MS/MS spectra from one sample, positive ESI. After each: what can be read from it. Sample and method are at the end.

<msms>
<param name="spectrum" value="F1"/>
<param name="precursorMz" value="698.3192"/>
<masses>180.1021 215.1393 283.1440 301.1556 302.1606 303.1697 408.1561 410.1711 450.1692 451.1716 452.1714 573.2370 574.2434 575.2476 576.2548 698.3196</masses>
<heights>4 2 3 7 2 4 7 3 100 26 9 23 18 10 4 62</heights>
<label>"" "" "" "" "" "C17H23N2O3+" "" "" "" "" "" "C28H37N4O7S+" "" "" "" "C35H48N5O8S+ (precursor)"</label>
</msms>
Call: Likely formula C35H47N5O8S ([M+H]+, ion C35H48N5O8S+). (p = 0.74). Elutes at 130 s.
Possible structures for C35H47N5O8S [M+H]+ (probability): C=CC1=C(C)C(Cc2[nH]c(Cc3[nH]c(CC4NC(=O)C(CC)=C4C)c(C)c3CCC(=O)O)c(CCC(=O)NCCS(=O)(=O)O)c2C)NC1=O (in silico) 0.15; not listed 0.85

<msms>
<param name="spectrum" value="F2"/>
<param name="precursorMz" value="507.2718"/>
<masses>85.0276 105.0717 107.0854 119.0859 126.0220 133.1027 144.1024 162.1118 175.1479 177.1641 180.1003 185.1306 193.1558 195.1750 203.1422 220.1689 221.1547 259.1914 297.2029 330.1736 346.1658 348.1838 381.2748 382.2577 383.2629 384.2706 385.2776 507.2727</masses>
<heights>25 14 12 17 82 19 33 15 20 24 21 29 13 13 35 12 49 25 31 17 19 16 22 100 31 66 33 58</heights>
<label>"C4H5O2+" "" "C8H11+" "C9H11+" "C2H8NO3S+" "C10H13+" "C7H14NO2+" "C7H16NO3+" "C13H19+" "C13H21+" "" "" "C8H21N2O3+" "C13H23O+" "C14H19O+" "C14H22NO+" "C14H21O2+" "C14H27O4+" "C12H29N2O6+" "C16H28NO4S+" "C16H28NO5S+" "C16H30NO5S+" "C21H37N2O4+" "C21H36NO5+" "" "" "C22H41O3S+" "C23H43N2O8S+ (precursor)"</label>
</msms>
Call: Likely formula C23H42N2O8S ([M+H]+, ion C23H43N2O8S+). A better scan would help confirm this. (p = 0.72). Elutes at 130 s.

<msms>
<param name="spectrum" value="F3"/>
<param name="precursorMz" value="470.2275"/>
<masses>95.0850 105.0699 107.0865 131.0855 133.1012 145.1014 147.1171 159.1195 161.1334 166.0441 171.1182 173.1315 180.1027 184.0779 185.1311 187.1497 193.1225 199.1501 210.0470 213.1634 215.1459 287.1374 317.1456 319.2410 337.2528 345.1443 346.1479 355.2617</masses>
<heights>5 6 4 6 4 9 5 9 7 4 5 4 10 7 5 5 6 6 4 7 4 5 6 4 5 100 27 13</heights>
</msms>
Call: Fragments with one fitting formula: 161.1334 C12H17+, 147.1171 C11H15+, 145.1014 C11H13+. Elutes at 136 s.

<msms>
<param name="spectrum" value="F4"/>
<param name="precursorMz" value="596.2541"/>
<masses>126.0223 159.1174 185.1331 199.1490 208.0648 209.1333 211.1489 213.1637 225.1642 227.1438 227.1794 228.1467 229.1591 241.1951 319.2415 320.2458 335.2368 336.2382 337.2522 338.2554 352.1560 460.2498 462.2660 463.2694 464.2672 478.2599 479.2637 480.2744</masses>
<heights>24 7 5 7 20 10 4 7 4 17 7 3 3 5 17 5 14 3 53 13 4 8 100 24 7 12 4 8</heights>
<label>"C2H8NO3S+" "C12H15+" "C14H17+" "C15H19+" "C7H14NO4S+" "C16H17+" "" "C16H21+" "C17H21+" "C16H19O+" "C17H23+" "" "" "C18H25+" "C24H31+" "" "C24H31O+" "" "C24H33O+" "" "" "" "" "" "" "" "" ""</label>
</msms>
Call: [M+H]+ of C26H45NO10S2; a weak lead is 3-Sulfocholyltaurine, CC(CCC(=O)NCCS(=O)(=O)O)C1CCC2C3C(O)CC4CC(OS(=O)(=O)O)CCC4(C)C3CC(O)C12C or something close to it. Class: Steroids and steroid derivatives. (p = 0.52). Elutes at 124 s.
Possible structures for C26H45NO10S2 [M+H]+ (probability): 3-Sulfocholyltaurine, CC(CCC(=O)NCCS(=O)(=O)O)C1CCC2C3C(O)CC4CC(OS(=O)(=O)O)CCC4(C)C3CC(O)C12C 0.40; CC(CCC(=O)NCCS(=O)(=O)O)C1CCC2C3C(OS(=O)(=O)O)CC4CC(O)CCC4(C)C3CC(O)C12C 0.13; CC(CCC(=O)NCCS(=O)(=O)O)C1CCC2C3C(OS(=O)(=O)O)C(O)C4CC(O)CCC4(C)C3CCC12C 0.06; not listed 0.41

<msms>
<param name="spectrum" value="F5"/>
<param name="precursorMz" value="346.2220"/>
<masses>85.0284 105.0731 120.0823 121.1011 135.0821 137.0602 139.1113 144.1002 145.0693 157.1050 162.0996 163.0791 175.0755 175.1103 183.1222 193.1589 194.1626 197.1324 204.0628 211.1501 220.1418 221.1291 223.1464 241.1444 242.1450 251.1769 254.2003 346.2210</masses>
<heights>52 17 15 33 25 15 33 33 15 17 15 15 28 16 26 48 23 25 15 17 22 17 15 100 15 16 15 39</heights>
<label>"C4H5O2+" "" "" "C9H13+" "C9H11O+" "C8H9O2+" "C9H15O+" "" "" "" "" "" "C11H11O2+" "" "" "C13H21O+" "" "C15H17+" "" "C16H19+" "" "" "" "C13H21O4+" "" "" "" "C17H32NO6+ (precursor)"</label>
</msms>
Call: Ion formula probably C17H32NO6+. The call may need more than this one scan. (p = 0.57). Elutes at 123 s.

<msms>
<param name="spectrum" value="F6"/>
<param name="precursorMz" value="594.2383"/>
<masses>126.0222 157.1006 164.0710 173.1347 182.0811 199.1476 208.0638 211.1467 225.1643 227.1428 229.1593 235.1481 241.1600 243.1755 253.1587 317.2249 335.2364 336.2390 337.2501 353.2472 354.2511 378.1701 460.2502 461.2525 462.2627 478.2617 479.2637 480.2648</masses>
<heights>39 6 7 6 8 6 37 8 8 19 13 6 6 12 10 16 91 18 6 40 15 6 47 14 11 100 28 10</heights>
<label>"C2H8NO3S+" "C12H13+" "C9H10NO2+" "C10H21S+" "C9H12NO3+" "C15H19+" "C7H14NO4S+" "C16H19+" "C17H21+" "C16H19O+" "C16H21O+" "C18H19+" "C17H21O+" "C17H23O+" "C18H21O+" "C24H29+" "C24H31O+" "" "C24H33O+" "C24H33O2+" "" "" "" "" "" "" "" ""</label>
</msms>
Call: Likely formula C26H43NO10S2 ([M+H]+, ion C26H44NO10S2+). Class: Steroids and steroid derivatives. (p = 0.86). Elutes at 123 s.
Possible structures for C26H43NO10S2 [M+H]+ (probability): CC(CCC(=O)NCCS(=O)(=O)O)C1CCC2C3C(=O)CC4CC(OS(=O)(=O)O)CCC4(C)C3CC(O)C12C (in silico) 0.04; CC(CCC(=O)NCCS(=O)(=O)O)C1CCC2C3C(OS(=O)(=O)O)CC4CC(=O)CCC4(C)C3CC(O)C12C (in silico) 0.03; CC(CCC(=O)NCCS(=O)(=O)O)C1CCC2C3C(O)CC4CC(=O)CCC4(C)C3CC(OS(=O)(=O)O)C12C (in silico) 0.03; not listed 0.90

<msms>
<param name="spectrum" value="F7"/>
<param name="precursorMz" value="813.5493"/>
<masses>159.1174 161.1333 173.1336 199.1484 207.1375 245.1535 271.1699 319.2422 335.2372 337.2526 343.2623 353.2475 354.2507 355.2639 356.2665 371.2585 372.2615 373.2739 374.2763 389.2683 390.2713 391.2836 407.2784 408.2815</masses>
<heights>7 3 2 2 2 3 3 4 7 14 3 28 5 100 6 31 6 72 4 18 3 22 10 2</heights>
<label>"C12H15+" "" "" "" "" "" "" "" "C24H31O+" "C24H33O+" "" "C24H33O2+" "" "C24H35O2+" "" "C24H35O3+" "" "C24H37O3+" "" "C24H37O4+" "" "C24H39O4+" "C24H39O5+" ""</label>
</msms>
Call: Ion formula probably C48H77O10+. A better scan would help confirm this. (p = 0.76). Elutes at 150 s.
Possible structures for C24H38O5 [2M+H]+ (probability): CC(CCC(=O)O)C1CCC2C3C(O)C(=O)C4CC(O)CCC4(C)C3CCC12C 0.10; not listed 0.90

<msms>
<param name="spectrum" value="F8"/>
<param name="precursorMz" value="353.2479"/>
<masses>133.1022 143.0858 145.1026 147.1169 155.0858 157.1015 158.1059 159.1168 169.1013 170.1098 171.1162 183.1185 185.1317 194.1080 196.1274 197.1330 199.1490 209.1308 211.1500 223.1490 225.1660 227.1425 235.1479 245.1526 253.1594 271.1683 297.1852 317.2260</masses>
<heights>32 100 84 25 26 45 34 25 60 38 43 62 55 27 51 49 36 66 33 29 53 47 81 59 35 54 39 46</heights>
<label>"C10H13+" "C11H11+" "C11H13+" "C11H15+" "C12H11+" "C12H13+" "" "C12H15+" "C13H13+" "" "C13H15+" "C14H15+" "C14H17+" "" "" "C15H17+" "C15H19+" "" "C16H19+" "C17H19+" "C17H21+" "C16H19O+" "C18H19+" "C16H21O2+" "C18H21O+" "C18H23O2+ (C6H10 lost)" "C20H25O2+ (C4H8 lost)" "C24H29+ (2 H2O lost)"</label>
</msms>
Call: Composition C24H33O2+; not identified further. A better scan would help confirm this. (p = 0.97). Elutes at 149 s.

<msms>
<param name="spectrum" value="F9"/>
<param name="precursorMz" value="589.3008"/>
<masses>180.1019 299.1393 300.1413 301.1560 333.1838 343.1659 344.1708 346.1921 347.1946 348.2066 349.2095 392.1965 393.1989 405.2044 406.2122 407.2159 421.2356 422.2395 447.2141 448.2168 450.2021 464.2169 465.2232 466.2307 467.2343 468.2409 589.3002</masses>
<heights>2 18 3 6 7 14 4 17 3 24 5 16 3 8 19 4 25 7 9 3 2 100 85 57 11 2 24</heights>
<label>"" "C17H19N2O3+" "" "C17H21N2O3+" "" "C19H23N2O4+" "" "C22H24N3O+" "" "C22H26N3O+" "" "C23H26N3O3+" "" "" "C24H28N3O3+" "" "" "" "C28H31O5+" "" "" "C26H30N3O5+" "" "C26H32N3O5+" "" "" "C33H41N4O6+ (precursor)"</label>
</msms>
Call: Likely formula C33H40N4O6 ([M+H]+, ion C33H41N4O6+). Class: Tetrapyrroles and derivatives. (p = 0.87). Elutes at 142 s.
Possible structures for C33H40N4O6 [M+H]+ (probability): CC=C1C(=CC2=NC(=Cc3[nH]c(CC4NC(=O)C(CC)=C4C)c(C)c3CCC(=O)O)C(CCC(=O)O)=C2C)NC(=O)C1C (in silico) 0.13; not listed 0.87

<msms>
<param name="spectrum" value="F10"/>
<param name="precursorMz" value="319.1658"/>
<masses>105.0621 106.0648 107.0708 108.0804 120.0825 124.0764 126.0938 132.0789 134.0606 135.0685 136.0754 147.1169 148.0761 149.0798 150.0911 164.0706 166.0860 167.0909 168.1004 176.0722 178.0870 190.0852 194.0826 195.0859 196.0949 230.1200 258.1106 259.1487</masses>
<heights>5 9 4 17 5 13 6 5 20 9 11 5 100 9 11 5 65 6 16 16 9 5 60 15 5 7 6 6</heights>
<label>"" "C7H8N+" "" "C7H10N+" "C8H10N+" "C7H10NO+" "" "" "C8H8NO+" "" "C8H10NO+" "C11H15+" "C9H10NO+" "" "C9H12NO+" "C9H10NO2+" "C9H12NO2+" "" "" "C10H10NO2+" "C10H12NO2+" "C11H12NO2+" "C10H12NO3+" "" "" "C14H16NO2+ (C3H7NO2 lost)" "C15H16NO3+ (C2H7NO lost)" ""</label>
</msms>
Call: Likely formula C17H22N2O4 ([M+H]+, ion C17H23N2O4+). (p = 0.84). Elutes at 131 s.

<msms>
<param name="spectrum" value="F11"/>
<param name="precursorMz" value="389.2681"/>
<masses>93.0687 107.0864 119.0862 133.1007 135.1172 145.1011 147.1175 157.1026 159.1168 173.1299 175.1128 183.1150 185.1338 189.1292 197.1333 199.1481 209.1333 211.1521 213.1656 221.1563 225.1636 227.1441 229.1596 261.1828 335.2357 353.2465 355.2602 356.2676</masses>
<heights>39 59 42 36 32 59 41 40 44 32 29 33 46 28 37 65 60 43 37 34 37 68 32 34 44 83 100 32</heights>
<label>"C7H9+" "C8H11+" "C9H11+" "C10H13+" "C10H15+" "C11H13+" "C11H15+" "C12H13+" "C12H15+" "" "C12H15O+" "" "C14H17+" "C13H17O+" "C15H17+" "C15H19+" "C16H17+" "" "C16H21+" "" "C17H21+" "C16H19O+" "C16H21O+" "" "C24H31O+ (3 H2O lost)" "C24H33O2+ (2 H2O lost)" "" ""</label>
</msms>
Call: Composition C24H37O4+; not identified further. Class: Steroids and steroid derivatives. (p = 0.99). Elutes at 140 s.

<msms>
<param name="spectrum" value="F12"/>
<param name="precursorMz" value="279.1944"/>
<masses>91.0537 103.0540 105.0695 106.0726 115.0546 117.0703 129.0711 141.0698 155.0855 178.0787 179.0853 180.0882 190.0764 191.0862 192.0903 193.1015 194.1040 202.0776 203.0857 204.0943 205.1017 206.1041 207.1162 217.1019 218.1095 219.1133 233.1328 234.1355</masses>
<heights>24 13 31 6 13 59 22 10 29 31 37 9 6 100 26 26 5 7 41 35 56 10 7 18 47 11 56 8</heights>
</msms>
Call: Fragments with one fitting formula: 117.0703 C9H9+. Elutes at 151 s.

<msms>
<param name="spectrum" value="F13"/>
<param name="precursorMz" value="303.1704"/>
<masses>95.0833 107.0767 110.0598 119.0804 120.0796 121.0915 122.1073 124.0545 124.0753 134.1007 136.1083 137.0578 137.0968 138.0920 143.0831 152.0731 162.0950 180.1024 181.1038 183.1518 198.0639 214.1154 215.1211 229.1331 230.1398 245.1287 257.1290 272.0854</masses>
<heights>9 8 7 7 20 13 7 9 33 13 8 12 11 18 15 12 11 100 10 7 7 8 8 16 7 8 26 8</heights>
<label>"" "" "C6H8NO+" "C4H11N2O2+" "C8H10N+" "" "" "" "C7H10NO+" "" "" "" "C9H13O+" "C8H12NO+" "C6H11N2O2+" "" "" "C10H14NO2+" "" "" "" "" "" "C14H17N2O+ (C3H6O2 lost)" "" "C14H17N2O2+ (C3H6O lost)" "C15H17N2O2+ (C2H6O lost)" ""</label>
</msms>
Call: Likely formula C17H22N2O3 ([M+H]+, ion C17H23N2O3+). (p = 0.81). Elutes at 123 s.

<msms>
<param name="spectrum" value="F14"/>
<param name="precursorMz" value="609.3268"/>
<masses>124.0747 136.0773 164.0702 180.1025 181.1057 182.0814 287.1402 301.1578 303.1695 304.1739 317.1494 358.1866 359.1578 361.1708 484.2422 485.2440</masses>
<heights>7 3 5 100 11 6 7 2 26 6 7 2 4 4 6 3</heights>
<label>"" "" "C9H10NO2+" "C10H14NO2+" "" "C9H12NO3+" "C16H19N2O3+" "" "" "" "C17H21N2O4+" "" "" "C14H25N4O7+" "C26H34N3O6+" ""</label>
</msms>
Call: Likely formula C33H44N4O7 ([M+H]+, ion C33H45N4O7+). Class: Tetrapyrroles and derivatives. (p = 0.85). Elutes at 140 s.
Possible structures for C33H44N4O7 [M+H]+ (probability): CCC1=C(C)C(Cc2[nH]c(Cc3[nH]c(CC4NC(=O)C(C)=C4CCO)c(C)c3CCC(=O)O)c(CCC(=O)O)c2C)NC1=O 0.30; CC=C1C(=O)NC(Cc2[nH]c(Cc3[nH]c(=CC4NC(=O)C(C)C4CC)c(=CO)c3CCC(=O)O)c(CCC(=O)O)c2C)C1C 0.04; CCC1C(=O)NC(Cc2[nH]c(Cc3[nH]c(C=C4NC(=O)C(C)C4CC)c(C)c3CCC(=O)O)c(CCC(=O)O)c2C)C1=CO 0.04; not listed 0.62

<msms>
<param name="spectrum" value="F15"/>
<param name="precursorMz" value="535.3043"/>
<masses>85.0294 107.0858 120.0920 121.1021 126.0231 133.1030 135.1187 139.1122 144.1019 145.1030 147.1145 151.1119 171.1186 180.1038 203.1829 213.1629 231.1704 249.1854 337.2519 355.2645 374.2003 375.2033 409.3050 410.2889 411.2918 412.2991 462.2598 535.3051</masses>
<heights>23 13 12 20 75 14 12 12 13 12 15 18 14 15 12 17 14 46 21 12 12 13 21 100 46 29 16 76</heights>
<label>"C4H5O2+" "C8H11+" "" "C9H13+" "C2H8NO3S+" "" "" "C9H15O+" "C7H14NO2+" "" "C6H15N2O2+" "C10H15O+" "C13H15+" "C10H14NO2+" "C12H27S+" "C16H21+" "C11H23N2O3+" "C16H25O2+" "" "" "C18H32NO5S+" "C18H31O8+" "C23H41N2O4+" "C23H40NO5+" "" "" "" "C25H47N2O8S+ (precursor)"</label>
</msms>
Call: Likely formula C25H46N2O8S ([M+H]+, ion C25H47N2O8S+). (p = 0.77). Elutes at 137 s.
Possible structures for C25H46N2O8S [M+H]+ (probability): C[N+](C)(C)CC(CC(=O)[O-])OC(=O)CCCCCCCC=CCCCCCC(=O)NCCS(=O)(=O)O (in silico) 0.22; not listed 0.78

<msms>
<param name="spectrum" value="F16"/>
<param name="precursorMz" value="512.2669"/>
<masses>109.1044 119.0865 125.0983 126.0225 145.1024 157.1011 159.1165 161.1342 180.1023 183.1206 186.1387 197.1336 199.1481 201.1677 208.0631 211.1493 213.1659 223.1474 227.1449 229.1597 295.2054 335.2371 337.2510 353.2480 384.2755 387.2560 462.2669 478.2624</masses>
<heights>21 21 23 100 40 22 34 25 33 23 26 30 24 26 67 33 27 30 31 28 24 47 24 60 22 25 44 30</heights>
<label>"" "C9H11+" "" "C2H8NO3S+" "C11H13+" "C12H13+" "C12H15+" "C12H17+" "C10H14NO2+" "C11H19S+" "" "C15H17+" "C15H19+" "C12H25S+" "C7H14NO4S+" "C16H19+" "" "C17H19+" "" "C16H21O+" "C21H27O+" "C24H31O+" "C24H33O+" "C24H33O2+" "" "" "" ""</label>
</msms>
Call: Ion formula probably C26H42NO7S+. (p = 0.83). Elutes at 133 s.

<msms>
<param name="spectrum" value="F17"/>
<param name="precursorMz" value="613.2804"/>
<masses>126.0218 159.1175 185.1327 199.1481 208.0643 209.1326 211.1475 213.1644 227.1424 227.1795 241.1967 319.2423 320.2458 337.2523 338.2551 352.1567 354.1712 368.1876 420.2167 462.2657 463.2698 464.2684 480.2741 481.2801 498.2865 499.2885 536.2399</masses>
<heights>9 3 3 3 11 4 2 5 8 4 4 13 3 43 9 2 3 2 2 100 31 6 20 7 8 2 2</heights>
<label>"C2H8NO3S+" "" "" "" "C7H14NO4S+" "" "" "C16H21+" "C16H19O+" "" "" "" "" "" "" "" "" "" "" "" "" "" "" "" "" "" ""</label>
</msms>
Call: [M+NH4]+ of C26H45NO10S2; a weak lead is 3-Sulfocholyltaurine, CC(CCC(=O)NCCS(=O)(=O)O)C1CCC2C3C(O)CC4CC(OS(=O)(=O)O)CCC4(C)C3CC(O)C12C or something close to it. Class: Steroids and steroid derivatives. (p = 0.52). Elutes at 125 s.
Possible structures for C26H45NO10S2 [M+NH4]+ (probability): 3-Sulfocholyltaurine, CC(CCC(=O)NCCS(=O)(=O)O)C1CCC2C3C(O)CC4CC(OS(=O)(=O)O)CCC4(C)C3CC(O)C12C 0.28; CC(CCC(=O)NCCS(=O)(=O)O)C1CCC2C3C(OS(=O)(=O)O)CC4CC(O)CCC4(C)C3CC(O)C12C 0.14; CC(CCC(=O)NCCS(=O)(=O)O)C1CCC2C3C(O)CC4CC(O)CCC4(C)C3CC(OS(=O)(=O)O)C12C (in silico) 0.03; not listed 0.55

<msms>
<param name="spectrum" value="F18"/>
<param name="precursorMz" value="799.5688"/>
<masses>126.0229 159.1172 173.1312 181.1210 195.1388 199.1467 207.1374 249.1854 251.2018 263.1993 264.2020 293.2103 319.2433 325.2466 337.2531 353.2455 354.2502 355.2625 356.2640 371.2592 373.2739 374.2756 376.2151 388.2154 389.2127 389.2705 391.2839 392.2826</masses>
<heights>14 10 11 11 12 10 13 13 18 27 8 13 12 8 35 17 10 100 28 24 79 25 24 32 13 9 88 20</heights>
<label>"" "C12H15+" "C13H17+" "C11H17O2+" "C12H19O2+" "C15H19+" "C13H19O2+" "C16H25O2+" "C16H27O2+" "C17H27O2+" "" "C18H29O3+" "C24H31+" "" "C24H33O+" "C24H33O2+" "" "C24H35O2+" "" "C24H35O3+" "C24H37O3+" "" "" "" "C26H29O3+" "C24H37O4+" "C24H39O4+" ""</label>
</msms>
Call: Ion formula probably C48H79O9+. Another ion of the same compound would help confirm this. (p = 0.85). Elutes at 154 s.

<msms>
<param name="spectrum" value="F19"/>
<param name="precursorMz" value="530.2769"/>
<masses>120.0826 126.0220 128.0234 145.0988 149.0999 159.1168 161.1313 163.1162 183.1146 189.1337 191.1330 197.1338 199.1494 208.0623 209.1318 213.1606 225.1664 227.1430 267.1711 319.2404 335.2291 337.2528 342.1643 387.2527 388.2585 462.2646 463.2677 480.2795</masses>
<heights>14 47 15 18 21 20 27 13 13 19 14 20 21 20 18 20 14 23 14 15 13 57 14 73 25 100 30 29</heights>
<label>"" "C2H8NO3S+" "" "" "C7H17OS+" "C12H15+" "C12H17+" "C8H19OS+" "" "" "" "C15H17+" "C15H19+" "" "C16H17+" "" "C14H25S+" "C16H19O+" "" "C24H31+" "" "C24H33O+" "" "C24H35O4+" "" "" "" ""</label>
</msms>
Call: Ion formula probably C26H44NO8S+. Class: Steroids and steroid derivatives. (p = 0.62). Elutes at 133 s.

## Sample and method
Organism: Mus musculus
MS platform: impact
Genotype: ApoE knockout
Material: feces
Dataset: ApoE-Knockout Mice Hypoxia Antibiotics
